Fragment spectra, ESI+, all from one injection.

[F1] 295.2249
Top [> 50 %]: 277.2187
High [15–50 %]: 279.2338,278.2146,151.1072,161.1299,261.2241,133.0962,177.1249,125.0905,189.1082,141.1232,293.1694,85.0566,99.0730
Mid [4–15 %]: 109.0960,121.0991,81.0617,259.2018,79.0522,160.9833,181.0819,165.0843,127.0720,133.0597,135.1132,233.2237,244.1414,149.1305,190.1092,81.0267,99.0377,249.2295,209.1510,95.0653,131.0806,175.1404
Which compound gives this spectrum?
Ion formula C18H31O3+; adduct and structure open. This scan alone may not settle the call. Some main peaks are unassigned, so the spectrum may be mixed. RT = 235 s

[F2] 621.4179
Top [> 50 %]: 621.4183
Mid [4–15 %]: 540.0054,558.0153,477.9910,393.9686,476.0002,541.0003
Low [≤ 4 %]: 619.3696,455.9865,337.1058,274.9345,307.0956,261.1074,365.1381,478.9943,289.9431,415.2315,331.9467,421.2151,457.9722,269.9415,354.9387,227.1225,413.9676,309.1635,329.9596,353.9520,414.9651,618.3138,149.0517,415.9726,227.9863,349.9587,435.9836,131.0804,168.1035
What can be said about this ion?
Tentative composition C30H62NaO11+. This ion alone may not settle the call. RT = 235 s

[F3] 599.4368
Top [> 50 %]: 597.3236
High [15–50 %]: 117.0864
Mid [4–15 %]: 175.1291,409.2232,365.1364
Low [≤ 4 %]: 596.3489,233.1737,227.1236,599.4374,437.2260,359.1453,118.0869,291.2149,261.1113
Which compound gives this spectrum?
Tentative composition C30H63O11+. This scan alone may not settle the call. Some main peaks are unassigned, so the spectrum may be mixed. RT = 236 s

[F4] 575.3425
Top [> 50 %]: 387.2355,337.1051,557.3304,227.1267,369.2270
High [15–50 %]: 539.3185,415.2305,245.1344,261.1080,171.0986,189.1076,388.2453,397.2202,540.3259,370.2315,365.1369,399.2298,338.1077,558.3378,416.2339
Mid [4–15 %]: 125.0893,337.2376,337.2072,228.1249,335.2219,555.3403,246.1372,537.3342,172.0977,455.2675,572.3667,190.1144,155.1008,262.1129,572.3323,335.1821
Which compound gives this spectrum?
Tentative composition C29H51O11+. RT = 236 s.
Assigned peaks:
m/z 227.1267 C12H19O4+
m/z 335.2219 C20H31O4+
m/z 337.2376 C20H33O4+
m/z 369.2270 C20H33O6+
m/z 387.2355 C20H35O7+
m/z 397.2202 C21H33O7+
m/z 415.2305 C21H35O8+
m/z 539.3185 C29H47O9+ loss of 2 H2O
m/z 557.3304 C29H49O10+ loss of H2O

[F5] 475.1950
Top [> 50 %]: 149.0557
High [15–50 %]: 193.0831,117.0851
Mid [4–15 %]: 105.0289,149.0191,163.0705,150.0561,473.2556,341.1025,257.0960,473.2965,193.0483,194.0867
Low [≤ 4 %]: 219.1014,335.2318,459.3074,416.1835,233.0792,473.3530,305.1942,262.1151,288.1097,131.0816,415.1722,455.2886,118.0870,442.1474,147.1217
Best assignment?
Tentative composition C25H31O9+. This scan alone may not settle the call. Some main peaks are unassigned, so the spectrum may be mixed. RT = 237 s

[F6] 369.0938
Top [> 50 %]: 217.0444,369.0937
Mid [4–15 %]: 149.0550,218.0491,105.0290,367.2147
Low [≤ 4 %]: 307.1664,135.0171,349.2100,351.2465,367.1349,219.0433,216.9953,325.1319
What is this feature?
Tentative composition C18H18NaO7+. This scan alone may not settle the call. RT = 238 s.
Assigned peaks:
m/z 105.0290 C5H6NaO+
m/z 149.0550 C7H10NaO2+
m/z 217.0444 C10H10NaO4+
m/z 369.0937 C18H18NaO7+ precursor

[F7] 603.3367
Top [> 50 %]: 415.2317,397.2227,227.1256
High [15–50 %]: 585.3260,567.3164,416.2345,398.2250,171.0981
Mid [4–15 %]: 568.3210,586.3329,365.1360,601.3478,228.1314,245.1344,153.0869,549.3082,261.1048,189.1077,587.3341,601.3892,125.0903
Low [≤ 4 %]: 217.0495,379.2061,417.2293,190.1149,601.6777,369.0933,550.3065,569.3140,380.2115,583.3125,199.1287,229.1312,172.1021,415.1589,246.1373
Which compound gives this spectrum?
Tentative composition C30H51O12+. RT = 238 s.
Assigned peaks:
m/z 227.1256 C12H19O4+
m/z 397.2227 C21H33O7+
m/z 415.2317 C21H35O8+
m/z 549.3082 C30H45O9+ loss of 3 H2O
m/z 567.3164 C30H47O10+ loss of 2 H2O
m/z 585.3260 C30H49O11+ loss of H2O

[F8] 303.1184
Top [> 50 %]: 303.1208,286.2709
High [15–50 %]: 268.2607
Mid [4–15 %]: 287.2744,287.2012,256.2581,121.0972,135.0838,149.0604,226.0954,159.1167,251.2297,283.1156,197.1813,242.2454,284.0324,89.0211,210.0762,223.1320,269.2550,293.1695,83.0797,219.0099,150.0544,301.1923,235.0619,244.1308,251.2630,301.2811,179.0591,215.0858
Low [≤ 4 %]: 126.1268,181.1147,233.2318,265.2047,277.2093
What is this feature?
Small ions: 159.1167 C12H15+, 126.1268 C8H16N+. RT = 238 s

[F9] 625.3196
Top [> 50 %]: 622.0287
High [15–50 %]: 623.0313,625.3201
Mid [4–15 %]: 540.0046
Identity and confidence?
Tentative composition C30H50NaO12+. This ion alone may not settle the call. Some main peaks are unassigned, so the spectrum may be mixed. RT = 239 s

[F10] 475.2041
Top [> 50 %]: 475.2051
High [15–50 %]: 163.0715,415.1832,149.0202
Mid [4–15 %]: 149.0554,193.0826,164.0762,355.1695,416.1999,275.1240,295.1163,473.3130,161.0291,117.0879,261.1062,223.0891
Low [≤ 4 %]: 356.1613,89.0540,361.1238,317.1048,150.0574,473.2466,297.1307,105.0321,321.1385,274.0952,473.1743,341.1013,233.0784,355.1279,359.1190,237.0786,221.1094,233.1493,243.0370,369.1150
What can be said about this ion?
Precursor loses C2H4O2 to 415.1832. Tentative formulas, best first: C19H31N4O10+, score 0.09. RT = 239 s

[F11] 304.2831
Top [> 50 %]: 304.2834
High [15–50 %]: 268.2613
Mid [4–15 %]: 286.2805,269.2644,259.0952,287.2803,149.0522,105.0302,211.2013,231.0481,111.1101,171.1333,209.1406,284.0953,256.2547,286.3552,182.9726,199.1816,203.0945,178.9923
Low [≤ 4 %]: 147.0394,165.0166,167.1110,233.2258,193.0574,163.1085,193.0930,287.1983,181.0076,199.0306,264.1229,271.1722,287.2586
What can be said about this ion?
Tentative composition C17H38NO3+. This scan alone may not settle the call. RT = 239 s

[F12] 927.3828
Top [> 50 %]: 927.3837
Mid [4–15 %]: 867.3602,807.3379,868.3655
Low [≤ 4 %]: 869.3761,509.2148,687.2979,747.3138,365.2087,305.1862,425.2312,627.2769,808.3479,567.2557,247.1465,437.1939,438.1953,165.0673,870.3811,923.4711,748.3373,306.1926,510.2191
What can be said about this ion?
Precursor loses C2H4O2 to 867.3602, C6H12O6 to 747.3138. RT = 240 s

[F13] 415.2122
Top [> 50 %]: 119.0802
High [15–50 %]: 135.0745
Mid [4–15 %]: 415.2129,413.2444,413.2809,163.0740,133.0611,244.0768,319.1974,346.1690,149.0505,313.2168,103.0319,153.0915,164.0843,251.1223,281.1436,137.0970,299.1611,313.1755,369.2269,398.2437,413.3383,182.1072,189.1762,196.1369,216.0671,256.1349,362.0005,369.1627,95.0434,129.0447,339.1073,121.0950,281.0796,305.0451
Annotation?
Ion formula C24H31O6+; adduct and structure open. This scan alone may not settle the call. Some main peaks are unassigned, so the spectrum may be mixed. RT = 242 s

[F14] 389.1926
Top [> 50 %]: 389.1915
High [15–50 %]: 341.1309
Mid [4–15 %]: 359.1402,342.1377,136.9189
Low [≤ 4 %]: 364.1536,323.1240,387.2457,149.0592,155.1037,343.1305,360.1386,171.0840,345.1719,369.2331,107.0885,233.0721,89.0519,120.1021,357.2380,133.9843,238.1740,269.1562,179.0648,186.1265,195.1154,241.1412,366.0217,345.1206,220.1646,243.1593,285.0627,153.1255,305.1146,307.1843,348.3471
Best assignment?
Tentative composition C20H30NaO6+. This scan alone may not settle the call. RT = 244 s

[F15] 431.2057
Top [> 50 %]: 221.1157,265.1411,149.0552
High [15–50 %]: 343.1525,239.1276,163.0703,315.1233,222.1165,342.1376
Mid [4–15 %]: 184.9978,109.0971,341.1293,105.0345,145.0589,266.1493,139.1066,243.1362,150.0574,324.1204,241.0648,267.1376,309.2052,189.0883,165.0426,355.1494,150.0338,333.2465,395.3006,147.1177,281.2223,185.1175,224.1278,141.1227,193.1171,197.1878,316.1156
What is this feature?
Tentative composition C24H31O7+. This scan alone may not settle the call. RT = 245 s.
Assigned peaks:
m/z 105.0345 C7H5O+
m/z 147.1177 C11H15+
m/z 185.1175 C10H17O3+
m/z 189.0883 C12H13O2+
m/z 197.1878 C13H25O+
m/z 221.1157 C13H17O3+
m/z 239.1276 C13H19O4+
m/z 243.1362 C16H19O2+
m/z 265.1411 C15H21O4+
m/z 267.1376 C18H19O2+
m/z 281.2223 C21H29+
m/z 315.1233 C18H19O5+
m/z 343.1525 C20H23O5+ loss of C4H8O2
m/z 355.1494 C21H23O5+ loss of C3H8O2

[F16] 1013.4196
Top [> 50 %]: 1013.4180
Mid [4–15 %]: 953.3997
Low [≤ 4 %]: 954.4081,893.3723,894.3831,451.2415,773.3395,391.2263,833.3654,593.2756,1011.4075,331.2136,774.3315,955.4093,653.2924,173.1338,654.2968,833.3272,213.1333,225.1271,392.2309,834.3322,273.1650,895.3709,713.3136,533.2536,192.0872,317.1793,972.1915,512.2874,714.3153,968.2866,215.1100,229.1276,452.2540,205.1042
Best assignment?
Tentative composition C46H70NaO23+. This scan alone may not settle the call. RT = 246 s.
Assigned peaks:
m/z 205.1042 C9H17O5+
m/z 225.1271 C16H17O+
m/z 331.2136 C17H31O6+
m/z 1013.4180 C46H70NaO23+ precursor

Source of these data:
Source: Homo sapiens
MS platform: maXis
Study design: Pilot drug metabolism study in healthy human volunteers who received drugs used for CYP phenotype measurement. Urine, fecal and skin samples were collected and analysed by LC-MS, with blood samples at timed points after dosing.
Material: skin
Clinical group: healthy
Project: DrugMetabolism
Repository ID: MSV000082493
